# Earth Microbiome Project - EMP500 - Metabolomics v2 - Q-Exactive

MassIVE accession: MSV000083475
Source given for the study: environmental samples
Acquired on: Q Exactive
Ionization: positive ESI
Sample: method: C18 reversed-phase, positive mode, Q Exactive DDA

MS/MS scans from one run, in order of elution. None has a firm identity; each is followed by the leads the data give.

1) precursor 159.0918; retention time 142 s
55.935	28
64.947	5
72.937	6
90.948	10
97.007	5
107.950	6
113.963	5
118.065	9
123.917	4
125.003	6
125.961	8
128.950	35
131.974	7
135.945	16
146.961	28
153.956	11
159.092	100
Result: Likely inorganic or metal-containing ion.

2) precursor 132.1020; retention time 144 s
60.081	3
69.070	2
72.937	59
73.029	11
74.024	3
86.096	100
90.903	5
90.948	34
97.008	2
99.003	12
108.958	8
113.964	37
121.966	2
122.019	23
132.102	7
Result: Tentatively Leucine, CC(C)CC(N)C(=O)O or a related isomer (C6H13NO2, [M+H]+). Much of the strong signal is not assigned to this ion.

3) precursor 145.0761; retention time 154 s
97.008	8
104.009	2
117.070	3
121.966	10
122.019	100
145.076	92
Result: Best ion formula, uncertain: C9H9N2+. Possibly formed in the source. Much of the strong signal is not assigned to this ion.

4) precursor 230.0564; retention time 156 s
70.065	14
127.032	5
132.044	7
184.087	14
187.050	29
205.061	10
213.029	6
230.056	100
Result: Losses from the precursor: NH3 to 213.029, HNCO to 187.050. Fragments with one fitting formula: 70.065 C4H8N+. Often a marker: 70.065 (proline immonium); isomers are possible.

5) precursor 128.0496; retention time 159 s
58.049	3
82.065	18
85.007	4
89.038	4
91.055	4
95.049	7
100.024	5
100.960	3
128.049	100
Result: Best ion formula, uncertain: C9H6N+. This ion alone may not settle the call.

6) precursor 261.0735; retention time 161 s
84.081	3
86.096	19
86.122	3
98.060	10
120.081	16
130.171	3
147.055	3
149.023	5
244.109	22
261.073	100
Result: Fragments with one fitting formula: 98.060 C5H8NO+, 86.096 C5H12N+, 84.081 C5H10N+. Often a marker: 86.096 (leucine or isoleucine immonium); isomers are possible.

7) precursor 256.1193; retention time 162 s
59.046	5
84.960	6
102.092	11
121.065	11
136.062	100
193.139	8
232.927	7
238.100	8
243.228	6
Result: Best ion formula, uncertain: C13H14N5O+. Class: Imidazopyrimidines.
Fragment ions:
  136.062 = C5H6N5+ (C8H8O lost)
  121.065 = C8H9O+ (C5H5N5 lost)

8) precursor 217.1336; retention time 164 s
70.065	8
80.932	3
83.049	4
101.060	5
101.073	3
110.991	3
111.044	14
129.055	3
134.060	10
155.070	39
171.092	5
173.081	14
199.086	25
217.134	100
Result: Composition C13H17N2O+; not identified further. A better scan would help confirm this.

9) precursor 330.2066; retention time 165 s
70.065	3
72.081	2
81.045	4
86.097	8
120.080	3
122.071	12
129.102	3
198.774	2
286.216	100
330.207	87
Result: Best ion formula, uncertain: C20H28NO3+.
Fragment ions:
  330.207 = C20H28NO3+ (precursor)
  286.216 = C19H28NO+ (CO2 lost)
  86.097 = C5H12N+

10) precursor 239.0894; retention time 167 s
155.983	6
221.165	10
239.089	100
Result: Best ion formula, uncertain: C10H16NaO5+. This ion alone may not settle the call.

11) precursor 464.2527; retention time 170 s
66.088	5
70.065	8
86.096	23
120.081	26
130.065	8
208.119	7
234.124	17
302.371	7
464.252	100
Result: Ion C25H35N3NaO4+, likely [M+Na]+ of C25H35N3O4; structure open. This ion alone may not settle the call.
Fragment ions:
  464.252 = C25H35N3NaO4+ (precursor)
  234.124 = C12H16N3O2+
  130.065 = C9H8N+
  120.081 = C8H10N+
  86.096 = C5H12N+
  70.065 = C4H8N+

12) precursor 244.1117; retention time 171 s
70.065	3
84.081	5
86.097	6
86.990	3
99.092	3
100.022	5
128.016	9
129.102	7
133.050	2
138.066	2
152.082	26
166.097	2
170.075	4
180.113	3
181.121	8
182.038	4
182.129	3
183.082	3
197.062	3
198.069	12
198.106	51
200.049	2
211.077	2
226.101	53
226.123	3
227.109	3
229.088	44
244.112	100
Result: Ion C10H18N3O2S+, likely [M+H]+ of C10H17N3O2S; structure open.
Fragment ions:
  244.112 = C10H18N3O2S+ (precursor)
  229.088 = C9H15N3O2S+•
  226.101 = C10H16N3OS+ (H2O lost)
  200.049 = C7H10N3O2S+ (C3H8 lost)
  198.106 = C9H16N3S+ (CH2O2 lost)
  198.069 = C8H12N3OS+ (C2H6O lost)
  182.129 = C9H16N3O+ (CH2OS lost)
  182.038 = C7H8N3OS+ (C3H10O lost)
  181.121 = C9H15N3O+•
  180.113 = C9H14N3O+ (CH4OS lost)
  170.075 = C7H12N3S+ (C3H6O2 lost)
  166.097 = C8H12N3O+ (C2H6OS lost)
  152.082 = C7H10N3O+ (C3H8OS lost)
  129.102 = C6H13N2O+ (C4H5NOS lost)
  128.016 = C5H6NOS+ (C5H12N2O lost)
  100.022 = C4H6NS+ (C6H12N2O2 lost)
  99.092 = C5H11N2+ (C5H7NO2S lost)
  86.990 = C3H3OS+ (C7H15N3O lost)
  86.097 = C5H12N+ (C5H6N2O2S lost)
  84.081 = C5H10N+ (C5H8N2O2S lost)
  70.065 = C4H8N+ (C6H10N2O2S lost)

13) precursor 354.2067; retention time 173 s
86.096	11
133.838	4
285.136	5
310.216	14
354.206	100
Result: Best ion formula, uncertain: C22H28NO3+.
Fragment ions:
  354.206 = C22H28NO3+ (precursor)
  310.216 = C21H28NO+ (CO2 lost)
  285.136 = C17H19NO3+•
  86.096 = C5H12N+

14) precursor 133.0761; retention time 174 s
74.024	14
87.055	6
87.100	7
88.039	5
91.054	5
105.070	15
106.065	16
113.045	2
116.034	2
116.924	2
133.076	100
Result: Ion C8H9N2+, likely [M+H]+ of C8H8N2; structure open.

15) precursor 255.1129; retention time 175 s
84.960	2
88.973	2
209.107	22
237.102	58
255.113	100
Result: Ion C15H15N2O2+, likely [M+H]+ of C15H14N2O2; structure open.
Fragment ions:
  255.113 = C15H15N2O2+ (precursor)
  237.102 = C15H13N2O+ (H2O lost)
  209.107 = C14H13N2+ (CH2O2 lost)

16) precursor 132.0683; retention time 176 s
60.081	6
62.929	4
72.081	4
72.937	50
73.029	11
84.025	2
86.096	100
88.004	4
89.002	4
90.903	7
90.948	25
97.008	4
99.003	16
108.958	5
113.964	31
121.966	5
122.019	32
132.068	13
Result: No annotation.
